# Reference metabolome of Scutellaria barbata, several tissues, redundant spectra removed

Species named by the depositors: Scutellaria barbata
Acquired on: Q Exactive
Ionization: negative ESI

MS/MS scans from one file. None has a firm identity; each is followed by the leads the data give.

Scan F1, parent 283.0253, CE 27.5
63.024,19 65.003,198[C4HO-] 68.998,46[C3HO2-] 91.019,37 92.998,21 96.993,16 117.035,438 119.050,42 135.009,121 136.988,130
143.050,32 145.030,34 155.051,16 159.046,49 161.024,55 163.004,204 164.983,77 169.029,32 183.045,112[C12H7O2- (C3O4 lost)] 185.024,28
187.040,277 209.118,31 211.040,102[C13H7O3- (C2O3 lost)] 227.035,79[C13H7O4- (C2O2 lost)] 255.030,398 256.033,20 268.038,62 283.025,1000[C15H7O6- precursor]
-> C15H7O6-; most likely C15H8O6 as [M-H]-. No structure assigned. Confidence 1.00.

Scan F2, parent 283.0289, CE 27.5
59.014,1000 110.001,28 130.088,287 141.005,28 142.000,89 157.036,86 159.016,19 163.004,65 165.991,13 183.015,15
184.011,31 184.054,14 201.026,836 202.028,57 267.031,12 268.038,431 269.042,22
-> Small ions: 59.014 C2H3O2-. Formula: undetermined. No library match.

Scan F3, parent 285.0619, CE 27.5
59.014,14 65.003,18 108.022,1000[C6H4O2-•] 109.030,150[C6H5O2-] 119.050,21 121.030,11 136.988,14 151.040,16 152.012,618[C7H4O4-•] 153.020,311[C7H5O4-]
154.023,10 164.983,23 165.020,10 186.956,11 285.062,560[C12H13O8- precursor]
-> Tentatively O=C(O)c1cc(OC2OCC(O)C(O)C2O)ccc1O or a related isomer (C12H14O8, [M-H]-). Class: Organooxygen compounds. Confidence 0.53.
Structure candidates for C12H14O8 [M-H]-, most likely first: O=C(O)c1cc(OC2OCC(O)C(O)C2O)ccc1O 0.41 | 2,3-dihydroxybenzoic acid, O=C(O)c1cccc(OC2OCC(O)C(O)C2O)c1O 0.04 | other 0.55

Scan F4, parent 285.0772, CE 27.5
65.003,257[C4HO-] 82.006,112[C4H2O2-•] 107.014,77 110.001,954 117.035,86[C8H5O-] 119.050,195[C8H7O-] 123.009,53 133.030,373[C8H5O2-] 136.988,147 137.024,42[C7H5O3-]
137.996,257 139.004,42 149.024,39[C8H5O3-] 151.004,138 164.983,173 165.991,805 166.999,42 175.040,77[C10H7O3-] 178.998,39 199.040,42[C12H7O3- (C4H6O2 lost)]
213.056,50[C13H9O3- (C3H4O2 lost)] 214.063,33 241.051,44[C14H9O4- (C2H4O lost)] 242.059,42 257.047,50[C14H9O5- (C2H4 lost)] 270.054,868[C15H10O5-•] 271.057,44 285.076,1000[C16H13O5- precursor]
-> [M-H]- of C16H14O5; probably Dihydrooroxylin A, COc1c(O)cc2c(c1O)C(=O)CC(c1ccccc1)O2 or a near isomer. Class: Flavonoids. Confidence 0.86.
Structure candidates for C16H14O5 [M-H]-, most likely first: Dihydrooroxylin A, COc1c(O)cc2c(c1O)C(=O)CC(c1ccccc1)O2 0.27 | Dihydrowogonin, COc1c(O)cc(O)c2c1OC(c1ccccc1)CC2=O 0.05 | other 0.68

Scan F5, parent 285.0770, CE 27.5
65.003,96[C4HO-] 82.006,130[C4H2O2-•] 83.014,25 95.014,28 107.014,29 110.001,1000 111.009,132[C5H3O3-] 117.035,30 119.050,77[C8H7O-] 123.009,64
133.030,19 136.988,42 137.996,278 139.004,165 151.004,54 164.983,31 165.991,775 166.999,59 169.066,25 171.045,20
178.999,62 213.055,52[C13H9O3- (C3H4O2 lost)] 214.063,30 223.040,21 242.059,34 270.053,935[C15H10O5-•] 271.057,55 285.077,968[C16H13O5- precursor]
-> [M-H]- of C16H14O5; probably Dihydrooroxylin A, COc1c(O)cc2c(c1O)C(=O)CC(c1ccccc1)O2 or a near isomer. Class: Flavonoids. Confidence 0.88.
Structure candidates for C16H14O5 [M-H]-, most likely first: Dihydrooroxylin A, COc1c(O)cc2c(c1O)C(=O)CC(c1ccccc1)O2 0.28 | Dihydrowogonin, COc1c(O)cc(O)c2c1OC(c1ccccc1)CC2=O 0.05 | other 0.67

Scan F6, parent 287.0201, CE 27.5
59.014,25 65.003,94[C4HO-] 83.014,24 95.014,32 107.014,26 111.009,52 119.050,170 124.017,34 133.030,558 136.988,46
139.004,100 143.050,96 145.030,29 153.020,206 157.030,46 158.037,27 159.045,85 166.999,109 171.045,146[C11H7O2-] 181.014,91
187.040,327[C11H7O3- (C3O4 lost)] 197.025,26 198.032,34 199.040,141[C12H7O3- (C2O4 lost)] 201.020,39 215.035,242[C12H7O4- (C2O3 lost)] 243.030,125[C13H7O5- (CO2 lost)] 287.020,1000[C14H7O7- precursor]
-> C14H7O7-; most likely C14H8O7 as [M-H]-. No structure assigned. Confidence 0.94.

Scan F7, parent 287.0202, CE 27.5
65.003,46[C4HO-] 69.102,14 107.014,26 115.056,22 131.050,11 133.030,548 134.033,17 143.050,95 145.030,30 157.030,56
158.037,13 159.045,95 161.024,14 169.030,15 171.045,123[C11H7O2-] 173.025,18 175.040,14 177.020,14 187.040,307[C11H7O3- (C3O4 lost)] 188.044,12
197.025,29 198.033,36 199.040,122[C12H7O3- (C2O4 lost)] 201.020,47 214.027,22 215.035,245[C12H7O4- (C2O3 lost)] 243.030,131[C13H7O5- (CO2 lost)] 287.020,1000[C14H7O7- precursor]
-> C14H7O7-; most likely C14H8O7 as [M-H]-. No structure assigned. Confidence 0.92.

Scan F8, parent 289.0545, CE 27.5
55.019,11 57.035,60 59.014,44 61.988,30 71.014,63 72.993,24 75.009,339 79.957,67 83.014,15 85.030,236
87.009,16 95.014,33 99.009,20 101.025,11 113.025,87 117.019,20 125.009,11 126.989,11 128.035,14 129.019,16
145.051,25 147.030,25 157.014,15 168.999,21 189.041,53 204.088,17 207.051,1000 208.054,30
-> Small ions: 113.025 C5H5O3-, 85.030 C4H5O2-, 75.009 C2H3O3-, 71.014 C3H3O2-, 57.035 C3H5O-. Formula: undetermined. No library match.

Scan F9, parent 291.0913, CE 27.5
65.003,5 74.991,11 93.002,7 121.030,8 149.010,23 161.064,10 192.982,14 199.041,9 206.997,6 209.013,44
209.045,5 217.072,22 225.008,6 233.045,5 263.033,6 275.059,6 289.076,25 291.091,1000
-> Formula candidates: C12H19O6S- (82% of fragment height). Top candidate: [M-H]- of C12H20O6S. Assuming C12H19O6S-: peaks explained: 275.059 C11H15O6S-, 217.072 C9H13O6-, 209.045 C10H9O5-, 209.013 C6H9O6S-, 206.997 C6H7O6S-, 192.982 C5H5O6S-, 161.064 C7H13O2S-, 149.010 C4H5O6-, 121.030 C7H5O2-, 93.002 C2H5O2S-, 74.991 C2H3OS-, 65.003 C4HO-. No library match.

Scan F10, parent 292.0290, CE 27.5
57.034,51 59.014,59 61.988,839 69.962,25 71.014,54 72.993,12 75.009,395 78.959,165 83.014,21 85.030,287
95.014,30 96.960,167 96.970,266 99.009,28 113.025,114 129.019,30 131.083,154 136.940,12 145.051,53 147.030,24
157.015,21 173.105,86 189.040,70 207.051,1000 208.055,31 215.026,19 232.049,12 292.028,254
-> Small ions: 113.025 C5H5O3-, 85.030 C4H5O2-, 75.009 C2H3O3-, 71.014 C3H3O2-, 59.014 C2H3O2-, 57.034 C3H5O-. Formula: undetermined. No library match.

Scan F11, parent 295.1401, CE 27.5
59.014,1000[C2H3O2-] 71.014,45[C3H3O2-] 73.030,22 78.959,25 83.014,14 85.029,18 93.035,23 95.014,13 96.960,20 101.025,48[C4H5O3-]
107.976,12 113.025,16 114.027,13 128.035,15 134.038,20 137.024,20 152.949,14 160.016,29 175.040,21 231.750,14
235.062,18 235.119,37 247.806,12 261.240,16
-> C12H23O8-; most likely C10H20O6 as [M+CH3COO]-. No structure assigned. Confidence 0.84.

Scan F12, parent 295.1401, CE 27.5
59.014,1000[C2H3O2-] 71.014,52[C3H3O2-] 71.029,36 73.030,24 88.933,19 105.898,23 123.044,29 132.909,21 171.087,22 175.061,28
207.902,23
-> Best ion formula, uncertain: C12H23O8-. Confidence 0.87.
Structure candidates for C11H22O6 [M+HCOO]-, most likely first: 2-Methylbutyl beta-glucopyranoside, CCC(C)COC1OC(CO)C(O)C(O)C1O 0.20 | pentyl glucoside, CCCCCOC1OC(CO)C(O)C(O)C1O 0.07 | other 0.73

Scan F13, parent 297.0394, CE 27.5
65.003,45[C4HO-] 92.998,9 117.035,211[C8H5O-] 136.988,25 141.035,19 151.004,15 153.020,22 154.043,659[C11H6O-•] 155.046,24 157.029,27
165.035,18 169.030,26 178.999,52 182.037,35 185.025,66 198.032,187 199.036,10 210.032,10 226.027,425 227.031,23
238.027,26 254.022,102 258.017,66 266.023,15 269.011,20 269.046,240[C15H9O5- (CO lost)] 270.049,17 297.040,1000[C16H9O6- precursor]
-> C16H9O6-; most likely C16H10O6 as [M-H]-. No structure assigned. Confidence 0.74.

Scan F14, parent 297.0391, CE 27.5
65.003,43[C4HO-] 93.994,17 99.009,19 117.035,211[C8H5O-] 136.988,23 141.035,16 151.004,16 153.020,25 154.043,689[C11H6O-•] 155.046,28
157.030,29 165.035,20 169.030,24 178.999,57 182.038,33 185.025,74 194.010,46 198.032,188 226.027,439 227.031,22
238.027,20 254.022,104 258.017,82 266.022,16 269.012,13 269.046,233[C15H9O5- (CO lost)] 270.049,15 297.040,1000[C16H9O6- precursor]
-> C16H9O6-; most likely C16H10O6 as [M-H]-. No structure assigned. Confidence 0.74.

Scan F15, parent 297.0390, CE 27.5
65.003,28[C4HO-] 92.998,8 117.035,216[C8H5O-] 141.035,12 151.004,9 153.020,27 154.043,682[C11H6O-•] 155.046,30 157.029,26 165.034,21
169.030,21 175.040,9 178.999,54 182.037,37 185.024,65 198.032,180 199.036,11 210.032,12 225.057,9 226.027,458
227.031,28 238.027,22 254.022,106 258.017,56 266.023,14 269.046,238[C15H9O5- (CO lost)] 270.049,16 297.040,1000[C16H9O6- precursor]
-> C16H9O6-; most likely C16H10O6 as [M-H]-. No structure assigned. Confidence 0.74.

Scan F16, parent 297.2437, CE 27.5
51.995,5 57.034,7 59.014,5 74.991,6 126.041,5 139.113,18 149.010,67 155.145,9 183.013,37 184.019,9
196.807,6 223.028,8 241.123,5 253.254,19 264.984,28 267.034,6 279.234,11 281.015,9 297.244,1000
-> C18H33O3-; most likely C18H34O3 as [M-H]-. No structure assigned.

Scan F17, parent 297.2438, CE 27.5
59.014,5 79.958,6 119.050,8[C8H7O-] 169.124,45[C10H17O2-] 183.012,135 183.139,161[C11H19O2-] 184.020,49 184.142,6 197.027,6 279.233,129[C18H31O2- (H2O lost)]
293.678,5 295.227,14 297.244,1000[C18H33O3- precursor]
-> A weak lead: FA 18:1;O, C18H34O3, [M-H]-. Confidence 0.57.

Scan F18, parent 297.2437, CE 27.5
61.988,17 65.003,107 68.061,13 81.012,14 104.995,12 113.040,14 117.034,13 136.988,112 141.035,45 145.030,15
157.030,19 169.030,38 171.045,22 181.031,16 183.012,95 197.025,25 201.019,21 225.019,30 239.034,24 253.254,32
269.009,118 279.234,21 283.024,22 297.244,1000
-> The ion is C18H33O3-.

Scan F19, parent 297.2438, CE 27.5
59.014,7[C2H3O2-] 72.917,5 157.087,78[C8H13O3-] 169.123,24[C10H17O2-] 183.012,45 184.019,7 261.222,6[C18H29O- (2 H2O lost)] 279.233,148[C18H31O2- (H2O lost)] 279.263,10 280.236,10
295.226,7 297.244,1000[C18H33O3- precursor]
-> C18H33O3-; most likely C18H34O3 as [M-H]-. No structure assigned. Class: Fatty Acyls. Confidence 0.99.
